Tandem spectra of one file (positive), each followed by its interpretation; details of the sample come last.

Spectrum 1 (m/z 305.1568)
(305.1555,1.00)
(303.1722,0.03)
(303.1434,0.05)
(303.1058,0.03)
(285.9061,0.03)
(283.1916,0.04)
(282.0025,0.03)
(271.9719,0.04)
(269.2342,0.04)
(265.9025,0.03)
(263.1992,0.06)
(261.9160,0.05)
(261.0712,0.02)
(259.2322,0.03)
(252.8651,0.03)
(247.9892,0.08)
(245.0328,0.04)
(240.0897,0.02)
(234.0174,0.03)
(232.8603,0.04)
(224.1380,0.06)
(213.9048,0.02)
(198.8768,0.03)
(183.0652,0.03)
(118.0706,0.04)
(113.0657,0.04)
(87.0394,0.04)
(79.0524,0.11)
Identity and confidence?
Tentative composition C12H26NaO7+. This ion alone may not settle the call. RT 1.9 min.

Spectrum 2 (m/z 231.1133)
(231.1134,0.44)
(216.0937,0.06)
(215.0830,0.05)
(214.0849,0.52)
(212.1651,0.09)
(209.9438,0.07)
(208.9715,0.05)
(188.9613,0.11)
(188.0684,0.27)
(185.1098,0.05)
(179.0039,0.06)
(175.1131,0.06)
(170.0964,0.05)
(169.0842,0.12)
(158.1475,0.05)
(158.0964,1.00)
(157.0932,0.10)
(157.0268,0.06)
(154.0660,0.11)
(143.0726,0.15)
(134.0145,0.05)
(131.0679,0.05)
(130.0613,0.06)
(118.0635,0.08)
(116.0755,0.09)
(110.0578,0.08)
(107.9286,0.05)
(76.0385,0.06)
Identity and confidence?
Likely Tetrahydroharman-3-carboxylic acid, CC1NC(C(=O)O)Cc2c1[nH]c1ccccc21 (C13H14N2O2, [M+H]+). This scan alone may not settle the call. RT 1.9 min.
Chance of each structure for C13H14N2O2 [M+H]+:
Tetrahydroharman-3-carboxylic acid, CC1NC(C(=O)O)Cc2c1[nH]c1ccccc21, p=0.76
not listed, p=0.24
Assigned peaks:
76.0385 C2H6NO2+ loss of C11H9N
143.0726 C10H9N+•
158.0964 C11H12N+ loss of C2H3NO2
170.0964 C12H12N+ loss of CH3NO2
214.0849 C13H12NO2+ loss of NH3
231.1134 C13H15N2O2+ (precursor)

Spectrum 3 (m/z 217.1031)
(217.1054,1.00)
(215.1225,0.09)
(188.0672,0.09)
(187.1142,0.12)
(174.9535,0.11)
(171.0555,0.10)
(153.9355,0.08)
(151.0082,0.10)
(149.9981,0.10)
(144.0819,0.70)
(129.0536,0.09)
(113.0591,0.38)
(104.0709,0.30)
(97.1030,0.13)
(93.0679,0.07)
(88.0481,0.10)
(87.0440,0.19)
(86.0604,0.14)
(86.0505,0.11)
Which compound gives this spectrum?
No formula scored well. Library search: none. RT 1.7 min.

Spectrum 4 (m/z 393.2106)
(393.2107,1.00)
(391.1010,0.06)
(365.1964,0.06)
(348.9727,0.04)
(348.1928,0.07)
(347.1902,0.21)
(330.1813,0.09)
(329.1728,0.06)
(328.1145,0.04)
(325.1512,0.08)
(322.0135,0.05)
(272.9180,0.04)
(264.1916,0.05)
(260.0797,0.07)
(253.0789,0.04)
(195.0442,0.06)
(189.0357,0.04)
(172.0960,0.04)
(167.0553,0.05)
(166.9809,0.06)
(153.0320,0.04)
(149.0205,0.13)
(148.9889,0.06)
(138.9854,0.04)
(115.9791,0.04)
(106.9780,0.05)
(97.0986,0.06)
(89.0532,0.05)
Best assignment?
Small ions: 172.0960 C8H14NO3+, 167.0553 C6H7N4O2+. No formula scored well. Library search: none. RT 1.7 min.

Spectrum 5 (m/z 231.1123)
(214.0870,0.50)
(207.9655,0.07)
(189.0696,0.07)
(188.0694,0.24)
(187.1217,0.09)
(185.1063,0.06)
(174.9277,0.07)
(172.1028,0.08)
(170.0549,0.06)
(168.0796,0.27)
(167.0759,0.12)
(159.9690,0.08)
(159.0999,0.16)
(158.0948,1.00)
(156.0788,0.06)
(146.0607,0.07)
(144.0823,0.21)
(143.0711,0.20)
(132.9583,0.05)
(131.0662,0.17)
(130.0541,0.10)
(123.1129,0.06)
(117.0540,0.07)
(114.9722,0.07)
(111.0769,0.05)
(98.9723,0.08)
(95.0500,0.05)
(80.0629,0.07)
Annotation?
Likely Tetrahydroharman-3-carboxylic acid, CC1NC(C(=O)O)Cc2c1[nH]c1ccccc21 (C13H14N2O2, [M+H]+). This scan alone may not settle the call. RT 2.0 min.
Chance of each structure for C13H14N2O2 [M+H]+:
Tetrahydroharman-3-carboxylic acid, CC1NC(C(=O)O)Cc2c1[nH]c1ccccc21, p=0.77
not listed, p=0.23
Assigned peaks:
158.0948 C11H12N+ loss of C2H3NO2
168.0796 C12H10N+ loss of CH5NO2
185.1063 C12H13N2+ loss of CH2O2
187.1217 C12H15N2+ loss of CO2
188.0694 C11H10NO2+ loss of C2H5N

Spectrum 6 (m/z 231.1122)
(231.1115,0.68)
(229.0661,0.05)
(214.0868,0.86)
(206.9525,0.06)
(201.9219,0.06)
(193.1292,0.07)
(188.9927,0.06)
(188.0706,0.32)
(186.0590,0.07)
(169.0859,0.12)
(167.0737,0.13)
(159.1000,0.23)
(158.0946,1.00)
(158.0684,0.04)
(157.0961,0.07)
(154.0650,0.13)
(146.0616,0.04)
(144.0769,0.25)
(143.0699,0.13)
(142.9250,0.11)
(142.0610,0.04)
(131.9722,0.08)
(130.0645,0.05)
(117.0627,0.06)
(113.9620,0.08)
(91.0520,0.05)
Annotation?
Composition C13H15N2O2+; not identified further. This scan alone may not settle the call. RT 2.0 min.

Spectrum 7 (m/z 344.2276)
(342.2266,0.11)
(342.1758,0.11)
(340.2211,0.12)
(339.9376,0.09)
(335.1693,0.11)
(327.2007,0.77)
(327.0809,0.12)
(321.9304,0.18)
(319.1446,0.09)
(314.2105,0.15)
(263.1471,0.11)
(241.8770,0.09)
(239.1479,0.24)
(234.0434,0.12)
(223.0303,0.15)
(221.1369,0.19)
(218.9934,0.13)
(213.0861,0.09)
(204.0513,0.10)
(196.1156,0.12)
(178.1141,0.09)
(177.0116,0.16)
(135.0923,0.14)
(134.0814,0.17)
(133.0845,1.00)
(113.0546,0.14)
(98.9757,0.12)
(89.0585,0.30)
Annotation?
Tentatively heptaethylene glycol, OCCOCCOCCOCCOCCOCCOCCO (C14H30O8, [M+NH4]+). RT 2.0 min.
Chance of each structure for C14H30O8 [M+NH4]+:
heptaethylene glycol, OCCOCCOCCOCCOCCOCCOCCO, p=0.56
not listed, p=0.44
Assigned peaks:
89.0585 C4H9O2+
133.0845 C6H13O3+
239.1479 C10H23O6+ loss of C4H11NO2
263.1471 C12H23O6+ loss of C2H11NO2
327.2007 C14H31O8+ loss of NH3

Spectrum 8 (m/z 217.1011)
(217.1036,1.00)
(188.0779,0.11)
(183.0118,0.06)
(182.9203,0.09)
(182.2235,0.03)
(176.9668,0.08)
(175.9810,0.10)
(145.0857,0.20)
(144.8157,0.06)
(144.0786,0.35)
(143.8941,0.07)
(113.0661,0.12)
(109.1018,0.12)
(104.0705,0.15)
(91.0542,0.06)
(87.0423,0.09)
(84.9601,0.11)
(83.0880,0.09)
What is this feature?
Small ions: 104.0705 C4H10NO2+. No formula scored well. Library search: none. RT 1.8 min.

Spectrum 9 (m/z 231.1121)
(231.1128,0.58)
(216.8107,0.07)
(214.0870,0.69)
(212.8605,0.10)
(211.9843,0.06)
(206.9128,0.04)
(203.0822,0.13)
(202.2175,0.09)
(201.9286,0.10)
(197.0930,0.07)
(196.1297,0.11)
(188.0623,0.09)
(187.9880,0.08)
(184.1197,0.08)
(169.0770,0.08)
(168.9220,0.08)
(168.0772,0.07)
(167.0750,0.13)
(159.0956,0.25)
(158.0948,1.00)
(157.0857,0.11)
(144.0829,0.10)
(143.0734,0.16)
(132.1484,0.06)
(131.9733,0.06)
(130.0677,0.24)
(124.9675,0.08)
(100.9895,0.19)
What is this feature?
Ion C13H15N2O2+, likely [M+H]+ of C13H14N2O2; structure open. RT 1.9 min.

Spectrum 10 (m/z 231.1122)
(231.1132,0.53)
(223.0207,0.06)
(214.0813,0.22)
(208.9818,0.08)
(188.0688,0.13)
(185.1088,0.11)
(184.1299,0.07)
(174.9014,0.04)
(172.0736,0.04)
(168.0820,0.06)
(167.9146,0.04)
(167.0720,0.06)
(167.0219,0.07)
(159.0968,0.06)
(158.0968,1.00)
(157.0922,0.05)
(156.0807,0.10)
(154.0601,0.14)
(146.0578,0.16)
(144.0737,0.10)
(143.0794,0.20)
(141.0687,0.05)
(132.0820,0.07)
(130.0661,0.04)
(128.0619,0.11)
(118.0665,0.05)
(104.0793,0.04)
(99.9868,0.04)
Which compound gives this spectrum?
Losses from the precursor: C2H5NO2 to 156.0807. No formula scored well. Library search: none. RT 1.9 min.

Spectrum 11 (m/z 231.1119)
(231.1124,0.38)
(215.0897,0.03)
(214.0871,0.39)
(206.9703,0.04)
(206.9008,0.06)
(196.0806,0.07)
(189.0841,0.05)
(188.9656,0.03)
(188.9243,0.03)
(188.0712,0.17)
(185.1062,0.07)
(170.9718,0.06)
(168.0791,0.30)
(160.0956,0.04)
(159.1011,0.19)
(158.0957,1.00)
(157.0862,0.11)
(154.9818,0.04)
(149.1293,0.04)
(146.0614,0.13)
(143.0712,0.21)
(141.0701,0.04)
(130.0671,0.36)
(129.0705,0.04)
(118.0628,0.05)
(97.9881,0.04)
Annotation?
Composition C13H15N2O2+; not identified further. This scan alone may not settle the call. RT 2.0 min.

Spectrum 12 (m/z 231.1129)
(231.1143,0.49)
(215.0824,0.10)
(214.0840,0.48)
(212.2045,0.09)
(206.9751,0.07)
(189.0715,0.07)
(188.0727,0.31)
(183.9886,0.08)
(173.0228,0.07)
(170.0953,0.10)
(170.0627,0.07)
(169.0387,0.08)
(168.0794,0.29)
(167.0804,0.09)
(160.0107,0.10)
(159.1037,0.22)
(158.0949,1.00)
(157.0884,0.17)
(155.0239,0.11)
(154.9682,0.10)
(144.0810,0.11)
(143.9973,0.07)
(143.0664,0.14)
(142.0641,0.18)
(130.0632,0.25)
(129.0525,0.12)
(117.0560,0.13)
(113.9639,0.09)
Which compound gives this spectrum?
Likely Tetrahydroharman-3-carboxylic acid, CC1NC(C(=O)O)Cc2c1[nH]c1ccccc21 (C13H14N2O2, [M+H]+). Class: Harmala alkaloids. This scan alone may not settle the call. RT 1.9 min.
Chance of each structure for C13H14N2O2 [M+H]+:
Tetrahydroharman-3-carboxylic acid, CC1NC(C(=O)O)Cc2c1[nH]c1ccccc21, p=0.78
not listed, p=0.22
Assigned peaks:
117.0560 C8H7N+•
142.0641 C10H8N+ loss of C3H7NO2
144.0810 C10H10N+ loss of C3H5NO2
157.0884 C11H11N+•
158.0949 C11H12N+ loss of C2H3NO2
159.1037 C11H13N+•
167.0804 C8H11N2O2+ loss of C5H4
168.0794 C12H10N+ loss of CH5NO2
170.0953 C12H12N+ loss of CH3NO2
231.1143 C13H15N2O2+ (precursor)

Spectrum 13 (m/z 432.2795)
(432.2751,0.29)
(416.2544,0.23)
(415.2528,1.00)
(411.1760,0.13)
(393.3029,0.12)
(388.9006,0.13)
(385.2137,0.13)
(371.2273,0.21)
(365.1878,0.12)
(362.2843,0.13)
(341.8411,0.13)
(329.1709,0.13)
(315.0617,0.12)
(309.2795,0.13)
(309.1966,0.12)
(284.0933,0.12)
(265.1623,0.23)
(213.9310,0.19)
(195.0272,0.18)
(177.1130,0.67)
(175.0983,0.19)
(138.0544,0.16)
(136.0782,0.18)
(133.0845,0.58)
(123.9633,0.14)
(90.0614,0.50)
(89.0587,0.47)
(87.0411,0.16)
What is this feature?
Tentative composition C18H42NO10+. RT 2.0 min.

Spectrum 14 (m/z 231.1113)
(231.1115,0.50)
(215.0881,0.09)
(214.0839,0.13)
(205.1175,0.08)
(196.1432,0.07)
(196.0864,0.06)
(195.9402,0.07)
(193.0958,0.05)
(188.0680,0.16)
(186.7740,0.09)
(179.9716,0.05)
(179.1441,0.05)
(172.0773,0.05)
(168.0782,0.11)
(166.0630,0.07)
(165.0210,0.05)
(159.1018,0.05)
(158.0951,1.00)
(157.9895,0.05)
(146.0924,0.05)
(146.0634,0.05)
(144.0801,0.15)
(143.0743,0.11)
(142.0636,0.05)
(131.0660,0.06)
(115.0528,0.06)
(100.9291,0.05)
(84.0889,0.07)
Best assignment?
Losses from the precursor: NH3 to 214.0839. Small ions: 158.0951 C11H12N+, 144.0801 C10H10N+. No formula scored well. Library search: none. RT 2.0 min.

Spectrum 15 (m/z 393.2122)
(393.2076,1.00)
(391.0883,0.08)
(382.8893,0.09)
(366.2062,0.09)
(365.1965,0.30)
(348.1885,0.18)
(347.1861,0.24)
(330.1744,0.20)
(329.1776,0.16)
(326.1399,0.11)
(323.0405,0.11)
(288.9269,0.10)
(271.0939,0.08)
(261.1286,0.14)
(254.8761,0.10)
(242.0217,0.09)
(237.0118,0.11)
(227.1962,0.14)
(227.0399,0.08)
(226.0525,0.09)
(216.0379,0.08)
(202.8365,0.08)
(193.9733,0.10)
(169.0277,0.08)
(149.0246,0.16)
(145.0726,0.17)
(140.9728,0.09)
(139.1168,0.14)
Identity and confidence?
Losses from the precursor: CH3NO to 348.1885. No formula scored well. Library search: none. RT 1.6 min.

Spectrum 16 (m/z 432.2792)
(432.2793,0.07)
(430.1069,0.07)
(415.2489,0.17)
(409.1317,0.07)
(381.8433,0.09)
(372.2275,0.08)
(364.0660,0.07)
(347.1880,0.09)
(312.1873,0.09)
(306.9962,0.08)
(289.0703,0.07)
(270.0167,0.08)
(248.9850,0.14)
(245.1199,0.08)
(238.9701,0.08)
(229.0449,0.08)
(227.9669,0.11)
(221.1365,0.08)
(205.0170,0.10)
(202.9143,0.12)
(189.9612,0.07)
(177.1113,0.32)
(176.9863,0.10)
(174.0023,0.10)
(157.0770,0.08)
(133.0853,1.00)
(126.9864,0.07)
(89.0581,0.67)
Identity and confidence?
Tentative composition C18H42NO10+. RT 2.0 min.
Assigned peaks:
126.9864 CH3O7+
133.0853 C6H13O3+
176.9863 CH5O10+
177.1113 C8H17O4+
205.0170 C3H9O10+
221.1365 C10H21O5+
432.2793 C18H42NO10+ (precursor)

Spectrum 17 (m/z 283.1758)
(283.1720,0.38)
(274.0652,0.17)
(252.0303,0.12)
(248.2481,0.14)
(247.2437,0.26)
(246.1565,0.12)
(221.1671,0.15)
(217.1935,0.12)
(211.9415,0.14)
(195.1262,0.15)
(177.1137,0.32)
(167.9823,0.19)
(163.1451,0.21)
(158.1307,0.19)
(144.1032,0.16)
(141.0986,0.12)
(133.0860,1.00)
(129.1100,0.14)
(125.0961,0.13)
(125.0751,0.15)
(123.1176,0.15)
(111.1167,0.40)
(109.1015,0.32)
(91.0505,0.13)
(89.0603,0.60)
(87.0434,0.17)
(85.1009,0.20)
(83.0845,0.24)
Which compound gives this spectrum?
Tentative composition C12H27O7+. This scan alone may not settle the call. RT 1.9 min.

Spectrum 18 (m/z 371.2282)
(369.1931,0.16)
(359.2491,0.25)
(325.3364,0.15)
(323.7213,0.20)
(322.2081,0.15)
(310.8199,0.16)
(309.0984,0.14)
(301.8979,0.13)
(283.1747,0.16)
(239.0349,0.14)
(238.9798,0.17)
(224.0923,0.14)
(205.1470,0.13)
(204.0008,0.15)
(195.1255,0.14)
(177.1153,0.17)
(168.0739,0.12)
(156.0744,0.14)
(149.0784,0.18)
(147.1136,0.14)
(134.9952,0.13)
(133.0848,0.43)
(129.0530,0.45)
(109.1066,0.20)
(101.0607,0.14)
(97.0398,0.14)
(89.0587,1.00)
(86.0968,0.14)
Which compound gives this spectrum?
Small ions: 133.0848 C6H13O3+, 89.0587 C4H9O2+. No formula scored well. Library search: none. RT 2.1 min.

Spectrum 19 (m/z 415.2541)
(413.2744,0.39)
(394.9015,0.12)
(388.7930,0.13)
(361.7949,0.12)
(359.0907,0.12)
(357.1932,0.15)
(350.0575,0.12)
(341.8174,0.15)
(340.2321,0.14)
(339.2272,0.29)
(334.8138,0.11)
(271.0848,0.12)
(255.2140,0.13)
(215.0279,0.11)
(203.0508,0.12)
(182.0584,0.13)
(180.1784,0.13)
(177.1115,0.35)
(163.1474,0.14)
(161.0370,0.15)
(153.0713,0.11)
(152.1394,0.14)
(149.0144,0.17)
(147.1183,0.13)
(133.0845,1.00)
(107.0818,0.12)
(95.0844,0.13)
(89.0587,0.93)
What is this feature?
Composition C18H39O10+; not identified further. This scan alone may not settle the call. RT 1.8 min.

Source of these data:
Species: Homo sapiens
Acquired on: maXis
Run details: method: maXis QTOF LC-MS
Dataset: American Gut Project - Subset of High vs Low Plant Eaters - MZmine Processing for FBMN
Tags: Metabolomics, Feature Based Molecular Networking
